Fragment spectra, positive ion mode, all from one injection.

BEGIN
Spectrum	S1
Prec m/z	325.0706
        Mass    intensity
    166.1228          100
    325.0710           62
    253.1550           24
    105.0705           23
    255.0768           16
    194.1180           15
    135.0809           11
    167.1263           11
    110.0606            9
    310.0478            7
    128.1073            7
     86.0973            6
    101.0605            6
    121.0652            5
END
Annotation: Ion formula probably C18H13O6+. This ion alone may not settle the call. Much of the strong signal is not assigned to this ion. tR 7.7 min.

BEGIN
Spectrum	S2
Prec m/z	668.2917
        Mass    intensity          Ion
    173.0965          100   C12H13O+
    135.0810           54
    209.1172           39  C12H17O3+
    325.1283           21  C16H21O7+
    337.2531           17   C24H33O+
    191.1073           16  C12H15O2+
    412.2858           14 C26H38NO3+
    191.0552           13   C7H11O6+
    174.1001           13
    666.2820           11
    319.2418            9    C24H31+
    305.1517            9
    307.1195            9  C16H19O6+
    117.0548            9    C5H9O3+
END
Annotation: Ion formula probably C32H46NO14+. Estimated probability 0.60. tR 7.7 min.
Structure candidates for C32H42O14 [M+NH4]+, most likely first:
  CC1(C)OC2CC(=O)OCC23C1CC(=O)C1(C)C3CCC(C)(C(OC2OC(CO)C(O)C(O)C2O)c2ccoc2)C12OC2C(=O)O (0.14)
  CCCC(=O)OC1CC(OC(C)=O)C(COC(C)=O)=CC2OC(=O)C3(C)OC23C(OC(C)=O)C2C3(C)OC3CC(OC(C)=O)C12C (0.03)
  none of these (0.83)

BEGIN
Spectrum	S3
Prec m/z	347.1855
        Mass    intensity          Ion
    115.0758          100   C6H11O2+
    283.1693           77 C19H23O2+ loss of CH2O2 + H2O
    186.0916           32
    237.1637           22    C18H21+
    105.0705           21      C8H9+
    239.1795           21    C18H23+
    284.1727           17
    311.1641           14 C20H23O3+ loss of 2 H2O
    255.1742           12 C18H23O+ loss of C2H4O4
    187.0949           11
    253.1588            9 C18H21O+ loss of C2H6O4
     73.0658            8     C4H9O+
    157.1013            8    C12H13+
    225.1638            7    C17H21+
END
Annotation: Ion C20H27O5+, likely [M+H]+ of C20H26O5; structure open. Estimated probability 0.85. tR 7.8 min.

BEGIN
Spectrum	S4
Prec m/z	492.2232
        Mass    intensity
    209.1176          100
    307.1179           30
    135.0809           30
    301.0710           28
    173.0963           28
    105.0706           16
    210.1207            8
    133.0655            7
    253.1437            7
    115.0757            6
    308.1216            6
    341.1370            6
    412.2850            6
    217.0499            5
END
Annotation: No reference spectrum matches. No formula scored well. Fragments with one fitting formula: 105.0706 C8H9+. tR 7.8 min.

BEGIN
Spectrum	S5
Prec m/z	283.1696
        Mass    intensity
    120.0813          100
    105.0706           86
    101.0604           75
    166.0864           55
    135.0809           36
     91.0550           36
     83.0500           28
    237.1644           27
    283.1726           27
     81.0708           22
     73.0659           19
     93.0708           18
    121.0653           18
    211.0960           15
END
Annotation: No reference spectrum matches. No formula scored well. Losses from the precursor: CH2O2 to 237.1644. Fragments with one fitting formula: 120.0813 C8H10N+, 105.0706 C8H9+, 101.0604 C5H9O2+, 93.0708 C7H9+, 91.0550 C7H7+, 83.0500 C5H7O+, 81.0708 C6H9+. Often a marker: 120.0813 (phenylalanine immonium), 91.0550 (benzyl or tropylium); isomers are possible. tR 7.8 min.

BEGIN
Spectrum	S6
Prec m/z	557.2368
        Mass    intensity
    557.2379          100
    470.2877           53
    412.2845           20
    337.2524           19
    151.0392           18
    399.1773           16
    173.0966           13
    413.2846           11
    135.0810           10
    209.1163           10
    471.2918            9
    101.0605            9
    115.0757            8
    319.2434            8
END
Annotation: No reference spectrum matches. No formula scored well. Fragments with one fitting formula: 115.0757 C6H11O2+, 101.0605 C5H9O2+. tR 7.8 min.

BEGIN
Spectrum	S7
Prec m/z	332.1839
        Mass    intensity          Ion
    165.0912          100  C10H13O2+
    332.1834           47 C17H27NNaO4+ (precursor)
    265.0342           17
    115.0758           16   C6H11O2+
    105.0705           15      C8H9+
    166.0946           12
    101.0604           12    C5H9O2+
    151.0390           11    C8H7O3+
    157.0762           11
    315.1230           10
    269.1171            8
     73.0658            7     C4H9O+
    109.0289            7    C6H5O2+
    233.1147            5 C12H18NaO3+ loss of C5H9NO
END
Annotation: Ion C17H27NNaO4+, likely [M+Na]+ of C17H27NO4; structure open. Likely class: Carboxylic acids and derivatives. This ion alone may not settle the call. Estimated probability 0.87. tR 7.8 min.

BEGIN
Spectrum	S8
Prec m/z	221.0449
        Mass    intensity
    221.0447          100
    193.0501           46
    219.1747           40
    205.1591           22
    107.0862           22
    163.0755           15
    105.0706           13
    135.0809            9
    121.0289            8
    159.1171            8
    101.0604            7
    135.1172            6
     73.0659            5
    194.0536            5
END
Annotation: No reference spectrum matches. No formula scored well. Losses from the precursor: CO to 193.0501. tR 7.9 min.

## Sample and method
Source: Fusarium fujikuroi
Instrument: Q Exactive
Study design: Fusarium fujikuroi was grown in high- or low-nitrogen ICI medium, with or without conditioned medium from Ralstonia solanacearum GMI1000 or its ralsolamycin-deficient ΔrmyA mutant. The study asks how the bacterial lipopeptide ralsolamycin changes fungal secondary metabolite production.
Material: culture extract
Treatment: conditioned medium of R. solanacearum GMI1000 (ralsolamycin producer)
Medium: low-nitrogen ICI medium (6 mM NH4NO3)
Data set: Fusarium
MassIVE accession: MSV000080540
